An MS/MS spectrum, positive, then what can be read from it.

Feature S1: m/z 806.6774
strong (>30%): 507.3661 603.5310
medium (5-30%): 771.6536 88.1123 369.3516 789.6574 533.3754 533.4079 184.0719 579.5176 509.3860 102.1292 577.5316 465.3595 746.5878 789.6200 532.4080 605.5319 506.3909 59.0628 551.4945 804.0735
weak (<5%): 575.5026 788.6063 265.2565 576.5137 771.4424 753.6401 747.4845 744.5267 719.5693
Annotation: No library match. Formula: undetermined. Precursor loses NH3 to 789.6574. By mass alone: 88.1123 C5H14N+. Eluted at 502 s.

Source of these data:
Organism: Rattus norvegicus
Feeding state: Fast
Genotype: high capacity runner
Material: plasma
Method: reversed phase LC-QTOF
Treatment: ad libitum feeding
Time: 52 weeks of diet
Dataset: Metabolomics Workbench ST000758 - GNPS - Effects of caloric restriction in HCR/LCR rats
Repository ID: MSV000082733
